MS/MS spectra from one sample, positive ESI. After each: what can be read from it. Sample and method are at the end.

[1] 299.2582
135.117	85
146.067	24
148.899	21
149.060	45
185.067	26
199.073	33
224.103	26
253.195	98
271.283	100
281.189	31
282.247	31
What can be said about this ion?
Tentative composition C18H35O3+. Retention 961 s.

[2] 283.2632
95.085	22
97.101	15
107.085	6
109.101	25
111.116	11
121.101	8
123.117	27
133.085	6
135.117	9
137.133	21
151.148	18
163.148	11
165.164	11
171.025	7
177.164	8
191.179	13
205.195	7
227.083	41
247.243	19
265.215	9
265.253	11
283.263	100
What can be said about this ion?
C18H35O2+; most likely C18H34O2 as [M+H]+. No structure assigned. (p = 0.89). Retention 962 s.

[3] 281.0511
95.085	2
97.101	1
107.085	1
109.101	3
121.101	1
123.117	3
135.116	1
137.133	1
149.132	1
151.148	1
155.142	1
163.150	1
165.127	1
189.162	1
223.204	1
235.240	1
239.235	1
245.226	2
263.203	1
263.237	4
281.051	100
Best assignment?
Unknown. Retention 970 s.

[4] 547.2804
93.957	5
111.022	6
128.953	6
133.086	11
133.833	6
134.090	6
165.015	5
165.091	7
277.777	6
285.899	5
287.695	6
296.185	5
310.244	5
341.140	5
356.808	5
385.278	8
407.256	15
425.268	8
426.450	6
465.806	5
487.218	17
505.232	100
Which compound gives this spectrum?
Precursor loses C3H6 to 505.232. By mass alone: 165.091 C10H13O2+, 133.086 C6H13O3+. Retention 977 s.

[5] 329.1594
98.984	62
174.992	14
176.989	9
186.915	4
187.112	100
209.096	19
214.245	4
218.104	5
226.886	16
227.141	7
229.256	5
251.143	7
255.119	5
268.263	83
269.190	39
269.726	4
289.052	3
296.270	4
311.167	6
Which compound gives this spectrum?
Tentative composition C16H25O7+. This spectrum alone may not be enough to confirm it. Retention 981 s.

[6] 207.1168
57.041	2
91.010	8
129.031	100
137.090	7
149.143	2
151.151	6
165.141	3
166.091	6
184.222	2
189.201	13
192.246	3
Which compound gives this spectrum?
Composition C16H15+; not identified further. This scan alone may not settle the call. Much of the strong signal is not assigned to this ion. Retention 988 s.

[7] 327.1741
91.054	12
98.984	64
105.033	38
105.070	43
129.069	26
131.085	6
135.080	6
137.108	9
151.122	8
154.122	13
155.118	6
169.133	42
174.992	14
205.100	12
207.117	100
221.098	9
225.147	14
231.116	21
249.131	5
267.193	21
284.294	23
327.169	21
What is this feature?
Tentative composition C24H23O+. (p = 0.51). Retention 989 s.
Chance of each structure for C24H22O [M+H]+: 7% O=C(CC(CC=Cc1ccccc1)c1ccccc1)c1ccccc1 (in silico) | 6% 1,3,4-triphenylhex-5-en-1-one, C=CC(c1ccccc1)C(CC(=O)c1ccccc1)c1ccccc1 | 3% CC(=CC(CC(=O)c1ccccc1)c1ccccc1)c1ccccc1 (in silico) | 84% not listed

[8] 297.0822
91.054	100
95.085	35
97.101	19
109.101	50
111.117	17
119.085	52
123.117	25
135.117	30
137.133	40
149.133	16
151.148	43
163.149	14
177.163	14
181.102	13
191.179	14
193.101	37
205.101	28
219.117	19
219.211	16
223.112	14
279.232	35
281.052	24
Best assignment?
By mass alone: 95.085 C7H11+, 91.054 C7H7+. Retention 993 s.

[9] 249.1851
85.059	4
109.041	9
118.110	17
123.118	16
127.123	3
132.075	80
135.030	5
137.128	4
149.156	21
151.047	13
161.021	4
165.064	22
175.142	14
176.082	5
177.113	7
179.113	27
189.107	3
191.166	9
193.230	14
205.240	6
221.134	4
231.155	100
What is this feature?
Composition C16H25O2+; not identified further. This scan alone may not settle the call. Much of the strong signal is not assigned to this ion. Retention 1003 s.

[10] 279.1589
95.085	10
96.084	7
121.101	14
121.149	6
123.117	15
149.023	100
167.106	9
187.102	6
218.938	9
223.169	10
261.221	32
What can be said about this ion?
C16H23O4+; most likely C16H22O4 as [M+H]+. No structure assigned. Likely class: Benzene and substituted derivatives. (p = 0.91). Retention 1009 s.
Chance of each structure for C16H22O4 [M+H]+: 30% Dibutyl phthalate, CCCCOC(=O)c1ccccc1C(=O)OCCCC | 7% Diisobutyl phthalate, CC(C)COC(=O)c1ccccc1C(=O)OCC(C)C | 5% MEHP, CCCCC(CC)COC(=O)c1ccccc1C(=O)O | 58% not listed

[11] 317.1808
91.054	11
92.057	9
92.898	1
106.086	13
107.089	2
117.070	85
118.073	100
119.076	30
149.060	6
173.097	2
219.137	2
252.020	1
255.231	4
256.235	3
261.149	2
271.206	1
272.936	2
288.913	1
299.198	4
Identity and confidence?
By mass alone: 117.070 C9H9+, 106.086 C4H12NO2+, 91.054 C7H7+. Retention 1011 s.

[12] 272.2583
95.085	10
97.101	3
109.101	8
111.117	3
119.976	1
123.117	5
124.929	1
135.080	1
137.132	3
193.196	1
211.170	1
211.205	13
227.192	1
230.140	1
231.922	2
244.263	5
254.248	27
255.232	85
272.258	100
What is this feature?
C16H34NO2+; most likely C16H33NO2 as [M+H]+. No structure assigned. Likely class: Organonitrogen compounds. (p = 0.95). Retention 1031 s.
Chance of each structure for C16H33NO2 [M+H]+: 30% Myristoyl Ethanolamide, CCCCCCCCCCCCCC(=O)NCCO | 8% N-(3-hydroxypropyl)tridecanamide, CCCCCCCCCCCCC(=O)NCCCO | 62% not listed

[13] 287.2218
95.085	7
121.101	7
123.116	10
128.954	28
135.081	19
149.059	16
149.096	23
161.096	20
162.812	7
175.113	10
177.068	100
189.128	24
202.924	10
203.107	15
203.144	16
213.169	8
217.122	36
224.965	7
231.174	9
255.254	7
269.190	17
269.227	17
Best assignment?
Tentative composition C16H31O4+. This scan alone may not settle the call. Retention 1037 s.

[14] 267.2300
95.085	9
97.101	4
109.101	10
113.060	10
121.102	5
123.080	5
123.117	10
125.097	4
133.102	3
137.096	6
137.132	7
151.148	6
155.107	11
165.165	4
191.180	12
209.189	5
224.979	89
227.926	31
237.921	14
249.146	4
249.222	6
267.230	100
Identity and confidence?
By mass alone: 155.107 C9H15O2+, 123.117 C9H15+, 113.060 C6H9O2+, 109.101 C8H13+, 95.085 C7H11+. Retention 1046 s.

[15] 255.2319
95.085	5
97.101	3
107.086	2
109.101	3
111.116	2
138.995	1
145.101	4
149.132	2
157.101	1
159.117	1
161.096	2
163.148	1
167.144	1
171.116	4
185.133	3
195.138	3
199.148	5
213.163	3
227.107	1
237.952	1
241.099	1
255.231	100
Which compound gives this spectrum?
Tentative composition C16H31O2+. Retention 1064 s.

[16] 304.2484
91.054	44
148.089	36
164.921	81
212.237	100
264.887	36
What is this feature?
Tentative composition C16H34NO4+. This scan alone may not settle the call. (p = 0.81). Retention 1066 s.
Chance of each structure for C16H33NO4 [M+H]+: 5% 2-decyl-2-(hydroxymethyl)piperidine-3,4,5-triol, CCCCCCCCCCC1(CO)NCC(O)C(O)C1O | 4% CCCCCCCCCCC(O)C1NC(CO)C(O)C1O | 4% N-[1,3-dihydroxy-2-(hydroxymethyl)propan-2-yl]dodecanamide, CCCCCCCCCCCC(=O)NC(CO)(CO)CO | 87% not listed

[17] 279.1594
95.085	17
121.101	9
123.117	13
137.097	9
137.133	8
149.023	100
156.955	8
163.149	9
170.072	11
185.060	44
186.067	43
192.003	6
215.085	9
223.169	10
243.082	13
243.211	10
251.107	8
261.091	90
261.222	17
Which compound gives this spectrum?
Fragment formulas: 223.169 C14H23O2+, 149.023 C8H5O3+, 123.117 C9H15+, 95.085 C7H11+. Tentative composition C16H23O4+. Retention 1071 s.

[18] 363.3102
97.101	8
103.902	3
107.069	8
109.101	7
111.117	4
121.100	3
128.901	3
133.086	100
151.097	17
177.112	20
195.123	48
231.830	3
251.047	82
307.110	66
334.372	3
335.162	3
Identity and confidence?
Likely 3,6,9,12-Tetraoxatetracosan-1-ol, CCCCCCCCCCCCOCCOCCOCCOCCO or a close isomer (C20H42O5, [M+H]+). Likely class: Organooxygen compounds. (p = 0.89). Retention 1077 s.
Chance of each structure for C20H42O5 [M+H]+: 41% 3,6,9,12-Tetraoxatetracosan-1-ol, CCCCCCCCCCCCOCCOCCOCCOCCO | 59% not listed

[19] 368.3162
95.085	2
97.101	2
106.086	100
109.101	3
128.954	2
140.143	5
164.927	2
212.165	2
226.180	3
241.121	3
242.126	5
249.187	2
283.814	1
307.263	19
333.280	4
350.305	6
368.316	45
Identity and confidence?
Tentatively the lipid FA 18:2 amide of diethanolamine (C22H41NO3, [M+H]+). (p = 0.54). Retention 1081 s.

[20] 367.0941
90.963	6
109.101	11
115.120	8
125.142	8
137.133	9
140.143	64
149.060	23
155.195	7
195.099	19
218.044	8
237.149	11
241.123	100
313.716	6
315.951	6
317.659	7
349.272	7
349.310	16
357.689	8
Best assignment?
By mass alone: 140.143 C9H18N+, 109.101 C8H13+. Retention 1084 s.

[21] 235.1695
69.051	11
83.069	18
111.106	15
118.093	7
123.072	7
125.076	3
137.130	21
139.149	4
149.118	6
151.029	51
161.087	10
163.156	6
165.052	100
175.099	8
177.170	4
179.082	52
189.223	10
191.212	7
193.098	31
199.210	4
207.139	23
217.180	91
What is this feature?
Composition C15H23O2+; not identified further. This scan alone may not settle the call. Much of the strong signal is not assigned to this ion. Retention 1105 s.

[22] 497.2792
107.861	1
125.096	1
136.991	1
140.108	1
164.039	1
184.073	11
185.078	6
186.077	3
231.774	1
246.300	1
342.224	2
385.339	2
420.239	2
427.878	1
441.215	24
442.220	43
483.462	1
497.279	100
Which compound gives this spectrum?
Tentative composition C24H41N4O5S+. This scan alone may not settle the call. Retention 1114 s.

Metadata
Sample origin: Homo sapiens
Instrument: LTQ Orbitrap Velos
Sample: treatment: mock infection (no virus); time: 48 h; method: lipidomics LC-MS/MS, positive mode, HSS T3, LTQ Orbitrap Velos; material: primary lung fibroblasts
Dataset: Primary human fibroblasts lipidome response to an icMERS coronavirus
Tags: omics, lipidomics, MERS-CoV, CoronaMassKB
